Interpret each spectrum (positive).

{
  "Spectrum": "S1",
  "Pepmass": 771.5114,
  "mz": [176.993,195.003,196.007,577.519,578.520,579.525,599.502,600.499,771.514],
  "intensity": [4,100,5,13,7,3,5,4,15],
  "label": ["","C3H9NaO6P+","","","","","","","C40H77NaO10P+ precursor"]
}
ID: Likely formula C40H77O10P ([M+Na]+, ion C40H77NaO10P+). Class: Glycerophospholipids. Confidence 0.88. Elutes at 717 s.

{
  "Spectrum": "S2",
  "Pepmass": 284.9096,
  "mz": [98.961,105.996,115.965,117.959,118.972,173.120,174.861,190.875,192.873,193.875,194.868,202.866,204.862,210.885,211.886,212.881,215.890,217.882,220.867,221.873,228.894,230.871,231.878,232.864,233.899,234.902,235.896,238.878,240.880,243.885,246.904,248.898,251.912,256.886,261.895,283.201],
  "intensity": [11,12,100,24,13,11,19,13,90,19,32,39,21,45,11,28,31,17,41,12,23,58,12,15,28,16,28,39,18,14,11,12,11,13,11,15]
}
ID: Reads as inorganic or metal-containing ion. Confidence 0.80. Elutes at 718 s.

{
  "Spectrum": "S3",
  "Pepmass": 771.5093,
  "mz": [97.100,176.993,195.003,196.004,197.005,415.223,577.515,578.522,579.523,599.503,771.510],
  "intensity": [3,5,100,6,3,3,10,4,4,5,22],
  "label": ["","C3H7NaO5P+","C3H9NaO6P+","","","","","","","","C40H77NaO10P+ precursor"]
}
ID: Likely formula C40H77O10P ([M+Na]+, ion C40H77NaO10P+). Class: Glycerophospholipids. Confidence 0.85. Elutes at 751 s.

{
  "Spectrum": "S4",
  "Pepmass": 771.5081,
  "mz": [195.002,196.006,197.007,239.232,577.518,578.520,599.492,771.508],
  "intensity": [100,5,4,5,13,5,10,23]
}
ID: Best ion formula, uncertain: C40H77NaO10P+. Elutes at 782 s.

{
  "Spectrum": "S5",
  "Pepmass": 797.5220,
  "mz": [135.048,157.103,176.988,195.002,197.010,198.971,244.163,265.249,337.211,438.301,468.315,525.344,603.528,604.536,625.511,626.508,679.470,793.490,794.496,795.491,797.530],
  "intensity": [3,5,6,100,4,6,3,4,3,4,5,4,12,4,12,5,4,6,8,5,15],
  "label": ["","","","","C8H5O6+","","","","","","","","","","","","","","","","C42H79NaO10P+ precursor"]
}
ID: Best ion formula, uncertain: C42H79NaO10P+. Elutes at 787 s.

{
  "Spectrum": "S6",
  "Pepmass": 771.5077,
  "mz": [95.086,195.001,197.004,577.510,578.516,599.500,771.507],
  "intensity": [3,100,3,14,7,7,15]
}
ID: Best ion formula, uncertain: C40H77NaO10P+. Elutes at 814 s.

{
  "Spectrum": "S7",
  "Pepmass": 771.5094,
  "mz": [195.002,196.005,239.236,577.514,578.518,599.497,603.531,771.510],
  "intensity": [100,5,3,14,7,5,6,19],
  "label": ["C3H9NaO6P+","","","","","","","C40H77NaO10P+ precursor"]
}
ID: Likely formula C40H77O10P ([M+Na]+, ion C40H77NaO10P+). Class: Glycerophospholipids. Confidence 0.88. Elutes at 840 s.

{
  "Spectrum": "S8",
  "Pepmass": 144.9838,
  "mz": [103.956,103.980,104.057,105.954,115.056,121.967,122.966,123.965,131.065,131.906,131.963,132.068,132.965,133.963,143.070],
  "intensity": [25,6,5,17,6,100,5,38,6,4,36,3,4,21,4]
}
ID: Reads as inorganic or metal-containing ion. Confidence 0.80. Elutes at 841 s.

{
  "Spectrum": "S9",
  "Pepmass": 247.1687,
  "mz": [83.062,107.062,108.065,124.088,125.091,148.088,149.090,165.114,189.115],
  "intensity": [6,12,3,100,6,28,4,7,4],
  "label": ["C4H7N2+","","","C6H10N3+","","C8H10N3+","","C8H13N4+","C10H13N4+"]
}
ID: Best ion formula, uncertain: C12H19N6+. Confidence 0.74. Elutes at 842 s.

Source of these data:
Source given for the study: environmental samples
Acquired on: maXis
Preparation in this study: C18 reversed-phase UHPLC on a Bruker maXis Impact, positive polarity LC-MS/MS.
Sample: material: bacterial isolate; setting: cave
Study: Cave Bacteria Metabolic Profiling
Tags: Cave Bacteria
Repository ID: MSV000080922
